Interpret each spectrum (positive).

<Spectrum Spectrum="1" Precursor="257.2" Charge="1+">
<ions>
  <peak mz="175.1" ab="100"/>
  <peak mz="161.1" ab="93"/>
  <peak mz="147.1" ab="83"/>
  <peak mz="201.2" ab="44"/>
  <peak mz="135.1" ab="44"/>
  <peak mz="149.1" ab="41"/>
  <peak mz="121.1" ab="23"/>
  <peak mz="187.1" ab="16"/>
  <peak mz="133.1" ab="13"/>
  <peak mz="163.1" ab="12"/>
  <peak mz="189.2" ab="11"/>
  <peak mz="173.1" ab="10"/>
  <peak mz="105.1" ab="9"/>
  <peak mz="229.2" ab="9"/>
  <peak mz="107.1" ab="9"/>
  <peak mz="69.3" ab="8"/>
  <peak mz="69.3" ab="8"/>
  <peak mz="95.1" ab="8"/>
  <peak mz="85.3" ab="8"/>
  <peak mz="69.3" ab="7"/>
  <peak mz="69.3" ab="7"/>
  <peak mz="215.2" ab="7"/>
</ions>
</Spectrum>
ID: Best ion formula, uncertain: C19H29+. A better scan would help confirm this. Eluted at 8.5 min.

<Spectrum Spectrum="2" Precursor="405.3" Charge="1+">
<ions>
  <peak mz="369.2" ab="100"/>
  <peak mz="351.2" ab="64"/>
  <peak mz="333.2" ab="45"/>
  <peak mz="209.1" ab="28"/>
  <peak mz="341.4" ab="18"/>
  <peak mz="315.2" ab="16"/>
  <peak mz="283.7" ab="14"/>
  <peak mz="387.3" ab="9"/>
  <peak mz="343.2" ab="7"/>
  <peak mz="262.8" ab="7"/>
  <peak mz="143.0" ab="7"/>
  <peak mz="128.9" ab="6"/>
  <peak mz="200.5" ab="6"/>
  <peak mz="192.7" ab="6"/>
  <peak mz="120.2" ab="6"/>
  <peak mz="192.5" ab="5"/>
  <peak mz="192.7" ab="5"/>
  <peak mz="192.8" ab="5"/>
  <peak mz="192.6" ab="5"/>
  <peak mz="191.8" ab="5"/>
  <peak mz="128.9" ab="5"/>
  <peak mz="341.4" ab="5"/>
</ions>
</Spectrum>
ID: Likely formula C24H36O5 ([M+H]+, ion C24H37O5+). A better scan would help confirm this. Eluted at 8.6 min.
Possible structures for C24H36O5 [M+H]+ (probability): 3alpha,12alpha-Dihydroxy-6-oxo-5beta-chol-7-en-24-oic Acid, CC(CCC(=O)O)C1CCC2C3=CC(=O)C4CC(O)CCC4(C)C3CC(O)C21C (0.12) | CC(CCC(=O)O)C1CC(=O)C2=C3CCC4CC(O)CCC4(C)C3CC(O)C21C (0.06) | 6,7-diketolithocholic acid, CC(CCC(=O)O)C1CCC2C3C(=O)C(=O)C4CC(O)CCC4(C)C3CCC12C (0.05) | not listed (0.77)

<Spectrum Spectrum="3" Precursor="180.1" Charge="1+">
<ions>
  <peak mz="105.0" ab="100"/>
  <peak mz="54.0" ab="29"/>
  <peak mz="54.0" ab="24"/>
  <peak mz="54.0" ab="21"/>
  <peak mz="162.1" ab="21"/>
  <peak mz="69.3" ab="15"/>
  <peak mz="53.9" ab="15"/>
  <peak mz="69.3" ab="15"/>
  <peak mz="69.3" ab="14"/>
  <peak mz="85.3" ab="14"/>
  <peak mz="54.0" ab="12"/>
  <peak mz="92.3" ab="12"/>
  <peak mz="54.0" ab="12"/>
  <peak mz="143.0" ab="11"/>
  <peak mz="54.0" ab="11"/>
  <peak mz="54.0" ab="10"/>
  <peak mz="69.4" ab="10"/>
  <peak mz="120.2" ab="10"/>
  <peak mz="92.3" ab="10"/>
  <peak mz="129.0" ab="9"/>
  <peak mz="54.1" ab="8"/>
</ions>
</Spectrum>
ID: The ion is C9H10NO3+. A better scan would help confirm this. Eluted at 8.6 min.

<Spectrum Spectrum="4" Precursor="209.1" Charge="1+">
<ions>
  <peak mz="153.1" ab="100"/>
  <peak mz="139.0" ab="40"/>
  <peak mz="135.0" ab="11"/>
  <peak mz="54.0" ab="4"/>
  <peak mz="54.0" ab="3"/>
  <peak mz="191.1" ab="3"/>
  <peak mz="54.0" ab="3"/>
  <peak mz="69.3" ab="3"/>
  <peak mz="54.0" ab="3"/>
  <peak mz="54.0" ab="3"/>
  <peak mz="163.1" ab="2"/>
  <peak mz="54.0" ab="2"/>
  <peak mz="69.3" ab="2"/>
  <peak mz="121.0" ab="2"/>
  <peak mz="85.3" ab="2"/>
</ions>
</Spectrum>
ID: The ion is C12H17O3+. A better scan would help confirm this. Eluted at 8.6 min.

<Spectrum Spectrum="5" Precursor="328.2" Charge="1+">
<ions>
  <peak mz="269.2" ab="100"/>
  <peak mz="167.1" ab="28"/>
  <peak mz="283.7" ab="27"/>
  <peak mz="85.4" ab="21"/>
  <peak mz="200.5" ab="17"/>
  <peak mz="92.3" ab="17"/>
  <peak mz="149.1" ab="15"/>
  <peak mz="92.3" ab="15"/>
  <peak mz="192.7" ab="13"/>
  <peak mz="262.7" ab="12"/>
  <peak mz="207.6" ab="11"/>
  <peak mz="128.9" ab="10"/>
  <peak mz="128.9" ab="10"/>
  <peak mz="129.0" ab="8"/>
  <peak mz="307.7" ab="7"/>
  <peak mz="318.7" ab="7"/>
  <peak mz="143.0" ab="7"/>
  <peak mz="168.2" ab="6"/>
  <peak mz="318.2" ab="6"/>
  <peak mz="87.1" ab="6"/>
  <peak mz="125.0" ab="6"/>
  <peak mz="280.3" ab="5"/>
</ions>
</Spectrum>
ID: Best ion formula, uncertain: C18H34NO4+. A better scan would help confirm this. Eluted at 8.6 min.

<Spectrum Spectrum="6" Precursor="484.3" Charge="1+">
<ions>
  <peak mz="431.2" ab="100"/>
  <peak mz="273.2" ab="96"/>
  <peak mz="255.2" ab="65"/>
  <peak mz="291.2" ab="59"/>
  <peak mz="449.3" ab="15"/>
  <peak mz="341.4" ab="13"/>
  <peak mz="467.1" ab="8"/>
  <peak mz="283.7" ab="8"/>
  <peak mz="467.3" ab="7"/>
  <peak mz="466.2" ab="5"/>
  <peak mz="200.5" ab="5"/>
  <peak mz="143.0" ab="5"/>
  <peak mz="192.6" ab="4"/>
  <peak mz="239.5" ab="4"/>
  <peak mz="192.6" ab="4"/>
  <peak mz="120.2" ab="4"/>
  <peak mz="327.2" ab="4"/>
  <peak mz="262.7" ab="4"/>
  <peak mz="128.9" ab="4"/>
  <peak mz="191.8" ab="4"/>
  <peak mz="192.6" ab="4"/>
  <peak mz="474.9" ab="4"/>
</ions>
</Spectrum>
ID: Likely formula C25H38O8 ([M+NH4]+, ion C25H42NO8+). A better scan would help confirm this. Eluted at 8.7 min.
Possible structures for C25H38O8 [M+NH4]+ (probability): Androsterone glucuronide, CC12CCC3C(CCC4CC(OC5OC(C(=O)O)C(O)C(O)C5O)CCC43C)C1CCC2=O (0.29) | 5alpha-dihydrotestosterone 17-O-(beta-glucuronate), CC12CCC(=O)CC1CCC1C2CCC2(C)C(OC3OC(C(=O)O)C(O)C(O)C3O)CCC12 (0.07) | CC12CCC3C(CCC4CC(OC(=O)C5OC(O)C(O)C(O)C5O)CCC43C)C1CCC2=O (0.06) | CC12CCCC1C1C(=O)CC3CC(OC4OC(C(=O)O)C(O)C(O)C4O)CCC3(C)C1CC2 (0.06) | not listed (0.52)

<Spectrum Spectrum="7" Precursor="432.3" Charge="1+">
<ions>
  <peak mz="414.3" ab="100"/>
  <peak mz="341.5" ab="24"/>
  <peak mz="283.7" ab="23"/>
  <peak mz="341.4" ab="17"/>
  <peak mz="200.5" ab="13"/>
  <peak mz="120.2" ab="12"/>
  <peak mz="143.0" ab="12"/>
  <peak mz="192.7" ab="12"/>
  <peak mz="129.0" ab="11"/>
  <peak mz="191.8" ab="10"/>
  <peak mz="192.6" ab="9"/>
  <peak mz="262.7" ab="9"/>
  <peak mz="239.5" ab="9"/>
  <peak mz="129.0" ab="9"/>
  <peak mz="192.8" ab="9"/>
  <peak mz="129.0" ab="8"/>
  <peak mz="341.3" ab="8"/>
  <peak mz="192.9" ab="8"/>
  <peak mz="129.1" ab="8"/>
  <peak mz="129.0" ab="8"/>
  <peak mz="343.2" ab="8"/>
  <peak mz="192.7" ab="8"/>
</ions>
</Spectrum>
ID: The ion is C26H42NO4+. A better scan would help confirm this. Eluted at 9.0 min.

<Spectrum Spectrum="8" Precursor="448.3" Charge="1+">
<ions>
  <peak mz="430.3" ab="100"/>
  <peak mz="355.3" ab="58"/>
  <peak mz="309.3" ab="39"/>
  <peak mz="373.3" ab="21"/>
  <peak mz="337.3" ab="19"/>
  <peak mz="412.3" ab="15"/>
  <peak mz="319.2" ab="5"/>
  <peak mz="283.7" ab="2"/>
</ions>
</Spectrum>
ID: Likely formula C26H41NO5 ([M+H]+, ion C26H42NO5+). A better scan would help confirm this. Eluted at 9.1 min.
Possible structures for C26H41NO5 [M+H]+ (probability): 7-oxo-glycolithocholate, CC(CCC(=O)NCC(=O)O)C1CCC2C3C(=O)CC4CC(O)CCC4(C)C3CCC12C (0.08) | CC(CCC(=O)NCC(=O)O)C1CCC2C3CCC4CC(O)CCC4(C)C3CC(=O)C12C (in silico) (0.03) | not listed (0.89)

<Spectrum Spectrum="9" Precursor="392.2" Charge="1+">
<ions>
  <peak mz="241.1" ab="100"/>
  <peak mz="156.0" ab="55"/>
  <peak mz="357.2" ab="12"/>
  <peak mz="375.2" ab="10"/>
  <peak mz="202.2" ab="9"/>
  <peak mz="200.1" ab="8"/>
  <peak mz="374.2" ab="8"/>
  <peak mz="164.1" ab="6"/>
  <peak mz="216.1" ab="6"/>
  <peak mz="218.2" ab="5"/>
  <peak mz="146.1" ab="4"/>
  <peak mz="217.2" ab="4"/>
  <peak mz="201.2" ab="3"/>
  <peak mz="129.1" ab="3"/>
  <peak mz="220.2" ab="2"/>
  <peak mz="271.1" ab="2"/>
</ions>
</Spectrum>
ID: Best ion formula, uncertain: C20H30N3O3S+. A better scan would help confirm this. Eluted at 9.2 min.
Possible structures for C20H29N3O3S [M+H]+ (probability): CC(C)CN(CC(O)C(N)Cc1ccccc1)S(=O)(=O)c1ccc(N)cc1 (0.24) | CC(C)CN(CCC(N)Cc1ccc(O)cc1)S(=O)(=O)c1ccc(N)cc1 (in silico) (0.03) | not listed (0.73)

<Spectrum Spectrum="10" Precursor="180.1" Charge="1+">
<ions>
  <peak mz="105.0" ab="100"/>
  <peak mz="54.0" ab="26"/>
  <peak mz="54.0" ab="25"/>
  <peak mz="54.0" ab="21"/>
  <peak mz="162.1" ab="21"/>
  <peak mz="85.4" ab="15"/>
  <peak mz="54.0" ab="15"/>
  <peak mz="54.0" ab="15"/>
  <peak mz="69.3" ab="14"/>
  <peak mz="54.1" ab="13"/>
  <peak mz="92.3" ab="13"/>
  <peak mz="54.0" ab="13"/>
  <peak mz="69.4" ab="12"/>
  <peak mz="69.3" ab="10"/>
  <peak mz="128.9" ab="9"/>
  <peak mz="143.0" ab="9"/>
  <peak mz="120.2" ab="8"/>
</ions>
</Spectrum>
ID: The ion is C9H10NO3+. A better scan would help confirm this. Eluted at 9.4 min.

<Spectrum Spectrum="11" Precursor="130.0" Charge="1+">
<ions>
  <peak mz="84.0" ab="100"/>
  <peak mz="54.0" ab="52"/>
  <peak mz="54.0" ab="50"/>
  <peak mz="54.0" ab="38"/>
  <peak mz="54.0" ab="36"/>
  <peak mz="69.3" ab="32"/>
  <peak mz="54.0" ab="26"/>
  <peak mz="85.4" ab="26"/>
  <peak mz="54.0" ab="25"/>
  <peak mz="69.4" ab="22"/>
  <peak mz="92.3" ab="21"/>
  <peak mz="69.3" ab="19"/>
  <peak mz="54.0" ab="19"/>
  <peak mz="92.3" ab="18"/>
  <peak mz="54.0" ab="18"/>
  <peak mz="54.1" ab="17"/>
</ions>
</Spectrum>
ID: Best ion formula, uncertain: C5H8NO3+. A better scan would help confirm this. Eluted at 9.5 min.

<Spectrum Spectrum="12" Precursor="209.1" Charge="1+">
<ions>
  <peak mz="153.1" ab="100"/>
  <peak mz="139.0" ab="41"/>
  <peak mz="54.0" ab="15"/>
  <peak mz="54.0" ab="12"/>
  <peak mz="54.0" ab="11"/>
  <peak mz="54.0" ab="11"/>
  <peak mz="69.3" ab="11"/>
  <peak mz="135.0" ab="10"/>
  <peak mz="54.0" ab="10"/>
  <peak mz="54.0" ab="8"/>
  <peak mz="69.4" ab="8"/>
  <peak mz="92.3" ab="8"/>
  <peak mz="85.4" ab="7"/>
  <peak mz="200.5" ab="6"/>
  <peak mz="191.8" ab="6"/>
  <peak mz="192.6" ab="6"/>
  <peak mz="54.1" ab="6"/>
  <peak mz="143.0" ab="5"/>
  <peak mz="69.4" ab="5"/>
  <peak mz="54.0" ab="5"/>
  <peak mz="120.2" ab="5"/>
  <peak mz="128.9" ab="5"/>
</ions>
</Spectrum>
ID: The ion is C12H17O3+. A better scan would help confirm this. Eluted at 9.6 min.

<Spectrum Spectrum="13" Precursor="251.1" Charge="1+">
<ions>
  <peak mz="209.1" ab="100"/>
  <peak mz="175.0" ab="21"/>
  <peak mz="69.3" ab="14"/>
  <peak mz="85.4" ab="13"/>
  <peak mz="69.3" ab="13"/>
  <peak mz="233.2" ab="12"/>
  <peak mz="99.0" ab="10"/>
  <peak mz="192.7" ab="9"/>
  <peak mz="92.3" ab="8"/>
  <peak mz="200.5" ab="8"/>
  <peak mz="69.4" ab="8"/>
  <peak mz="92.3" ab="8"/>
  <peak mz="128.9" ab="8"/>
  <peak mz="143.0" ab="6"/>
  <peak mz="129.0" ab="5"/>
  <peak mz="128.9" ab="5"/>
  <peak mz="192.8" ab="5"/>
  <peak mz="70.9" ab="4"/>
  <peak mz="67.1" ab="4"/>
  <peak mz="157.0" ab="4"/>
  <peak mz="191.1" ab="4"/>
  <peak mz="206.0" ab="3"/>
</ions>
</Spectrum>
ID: Best ion formula, uncertain: C14H19O4+. A better scan would help confirm this. Eluted at 9.6 min.

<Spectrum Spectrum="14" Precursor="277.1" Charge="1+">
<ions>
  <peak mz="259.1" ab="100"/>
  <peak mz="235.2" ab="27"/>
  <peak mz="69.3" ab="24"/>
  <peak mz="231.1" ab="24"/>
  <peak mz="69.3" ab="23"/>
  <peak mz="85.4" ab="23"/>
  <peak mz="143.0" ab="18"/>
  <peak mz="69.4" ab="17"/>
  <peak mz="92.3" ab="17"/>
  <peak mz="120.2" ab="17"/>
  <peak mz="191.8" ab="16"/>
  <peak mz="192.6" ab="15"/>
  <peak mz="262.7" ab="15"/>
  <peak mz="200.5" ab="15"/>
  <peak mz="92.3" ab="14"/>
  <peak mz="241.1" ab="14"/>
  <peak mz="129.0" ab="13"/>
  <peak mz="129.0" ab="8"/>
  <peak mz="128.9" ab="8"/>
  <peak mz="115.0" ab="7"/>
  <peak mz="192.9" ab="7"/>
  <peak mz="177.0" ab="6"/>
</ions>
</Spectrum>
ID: The ion is C16H21O4+. A better scan would help confirm this. Eluted at 9.6 min.

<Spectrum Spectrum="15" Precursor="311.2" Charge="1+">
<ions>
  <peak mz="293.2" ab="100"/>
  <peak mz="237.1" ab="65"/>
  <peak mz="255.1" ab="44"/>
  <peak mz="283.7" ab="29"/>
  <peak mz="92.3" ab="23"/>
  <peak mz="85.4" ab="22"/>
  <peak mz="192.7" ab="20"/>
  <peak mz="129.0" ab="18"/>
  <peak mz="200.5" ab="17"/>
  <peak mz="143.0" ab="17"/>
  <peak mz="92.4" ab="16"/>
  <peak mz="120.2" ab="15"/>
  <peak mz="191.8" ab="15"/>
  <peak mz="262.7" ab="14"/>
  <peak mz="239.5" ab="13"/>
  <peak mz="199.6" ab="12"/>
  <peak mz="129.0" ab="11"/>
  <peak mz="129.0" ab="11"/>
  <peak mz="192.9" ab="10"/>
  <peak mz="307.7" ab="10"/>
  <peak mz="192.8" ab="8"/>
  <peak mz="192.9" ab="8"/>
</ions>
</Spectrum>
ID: Best ion formula, uncertain: C17H27O5+. A better scan would help confirm this. Eluted at 9.7 min.

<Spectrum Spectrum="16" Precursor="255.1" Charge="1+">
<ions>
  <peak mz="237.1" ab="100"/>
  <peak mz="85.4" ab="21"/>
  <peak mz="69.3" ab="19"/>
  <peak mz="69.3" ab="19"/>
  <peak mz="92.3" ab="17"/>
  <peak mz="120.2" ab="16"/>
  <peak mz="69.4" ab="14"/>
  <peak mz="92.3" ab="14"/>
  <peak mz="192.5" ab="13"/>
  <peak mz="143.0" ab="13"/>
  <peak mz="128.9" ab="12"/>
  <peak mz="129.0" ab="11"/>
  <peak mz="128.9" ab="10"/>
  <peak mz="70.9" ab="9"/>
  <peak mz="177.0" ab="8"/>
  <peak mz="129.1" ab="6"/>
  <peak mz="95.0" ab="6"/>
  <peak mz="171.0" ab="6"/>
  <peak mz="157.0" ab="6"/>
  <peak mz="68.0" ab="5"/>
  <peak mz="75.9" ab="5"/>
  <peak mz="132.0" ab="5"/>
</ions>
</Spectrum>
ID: The ion is C13H19O5+. A better scan would help confirm this. Eluted at 9.7 min.

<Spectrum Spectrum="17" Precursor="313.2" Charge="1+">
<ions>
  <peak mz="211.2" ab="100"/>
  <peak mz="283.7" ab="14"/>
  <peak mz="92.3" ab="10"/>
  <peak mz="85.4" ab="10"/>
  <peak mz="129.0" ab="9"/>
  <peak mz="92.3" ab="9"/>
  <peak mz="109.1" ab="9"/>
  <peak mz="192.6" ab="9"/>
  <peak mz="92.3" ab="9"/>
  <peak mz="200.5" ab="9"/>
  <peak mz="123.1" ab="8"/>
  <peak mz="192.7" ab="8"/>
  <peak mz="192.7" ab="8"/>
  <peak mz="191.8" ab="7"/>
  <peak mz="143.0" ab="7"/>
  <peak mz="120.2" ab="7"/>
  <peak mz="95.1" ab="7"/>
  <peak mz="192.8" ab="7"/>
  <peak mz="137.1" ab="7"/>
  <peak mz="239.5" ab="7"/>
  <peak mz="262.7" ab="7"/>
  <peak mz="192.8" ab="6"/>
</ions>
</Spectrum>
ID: The ion is C18H33O4+. A better scan would help confirm this. Eluted at 9.7 min.

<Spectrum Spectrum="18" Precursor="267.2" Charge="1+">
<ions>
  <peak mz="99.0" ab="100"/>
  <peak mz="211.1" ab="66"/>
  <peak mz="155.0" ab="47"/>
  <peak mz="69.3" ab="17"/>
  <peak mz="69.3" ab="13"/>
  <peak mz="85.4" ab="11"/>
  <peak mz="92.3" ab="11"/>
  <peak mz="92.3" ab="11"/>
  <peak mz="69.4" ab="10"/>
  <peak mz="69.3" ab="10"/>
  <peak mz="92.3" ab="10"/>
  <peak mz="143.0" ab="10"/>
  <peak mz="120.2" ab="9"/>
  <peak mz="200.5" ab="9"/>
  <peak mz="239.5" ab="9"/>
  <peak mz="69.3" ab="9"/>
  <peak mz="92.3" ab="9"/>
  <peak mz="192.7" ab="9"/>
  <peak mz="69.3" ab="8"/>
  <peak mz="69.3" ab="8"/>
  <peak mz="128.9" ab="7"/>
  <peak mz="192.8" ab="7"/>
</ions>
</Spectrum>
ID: [M+H]+ of C12H27O4P; a weak lead is Tributyl phosphate, CCCCOP(=O)(OCCCC)OCCCC or something close to it. A better scan would help confirm this. Eluted at 10.5 min.
Possible structures for C12H27O4P [M+H]+ (probability): Tributyl phosphate, CCCCOP(=O)(OCCCC)OCCCC (0.45) | Triisobutyl phosphate, CC(C)COP(=O)(OCC(C)C)OCC(C)C (0.06) | not listed (0.49)

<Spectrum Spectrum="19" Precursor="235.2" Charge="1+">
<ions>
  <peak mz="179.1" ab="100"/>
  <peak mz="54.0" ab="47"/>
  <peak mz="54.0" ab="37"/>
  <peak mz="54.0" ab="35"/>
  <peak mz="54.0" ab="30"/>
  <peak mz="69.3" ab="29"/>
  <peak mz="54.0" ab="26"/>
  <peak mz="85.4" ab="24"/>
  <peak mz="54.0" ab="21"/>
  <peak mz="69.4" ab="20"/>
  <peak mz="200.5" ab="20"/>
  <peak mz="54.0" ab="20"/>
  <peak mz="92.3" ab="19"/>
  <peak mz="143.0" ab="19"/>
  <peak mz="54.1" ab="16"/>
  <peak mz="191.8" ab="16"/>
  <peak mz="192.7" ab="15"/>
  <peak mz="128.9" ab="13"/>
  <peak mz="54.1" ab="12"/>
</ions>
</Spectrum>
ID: Best ion formula, uncertain: C15H23O2+. A better scan would help confirm this. Eluted at 10.7 min.

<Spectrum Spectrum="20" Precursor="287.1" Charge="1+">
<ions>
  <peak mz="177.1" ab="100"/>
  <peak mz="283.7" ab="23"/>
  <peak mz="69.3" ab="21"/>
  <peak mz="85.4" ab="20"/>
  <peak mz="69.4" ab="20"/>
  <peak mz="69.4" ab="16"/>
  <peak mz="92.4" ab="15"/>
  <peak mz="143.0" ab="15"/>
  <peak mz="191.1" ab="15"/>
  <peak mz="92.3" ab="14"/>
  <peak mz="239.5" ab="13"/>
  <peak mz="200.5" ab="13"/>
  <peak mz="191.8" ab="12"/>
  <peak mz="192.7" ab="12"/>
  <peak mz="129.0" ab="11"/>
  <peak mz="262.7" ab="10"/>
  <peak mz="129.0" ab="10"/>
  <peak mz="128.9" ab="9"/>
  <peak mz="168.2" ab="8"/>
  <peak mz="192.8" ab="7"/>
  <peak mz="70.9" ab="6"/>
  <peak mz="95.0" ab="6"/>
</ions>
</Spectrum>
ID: Best ion formula, uncertain: C9H21O6P2+. A better scan would help confirm this. Eluted at 11.6 min.

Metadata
Source: Homo sapiens
Acquired on: LTQ Orbitrap
Sample: material: urine; treatment: blueberry (Vaccinium corymbosum) supplement; method: positive ionization, DDA, LTQ Orbitrap; time: 24 h
Project: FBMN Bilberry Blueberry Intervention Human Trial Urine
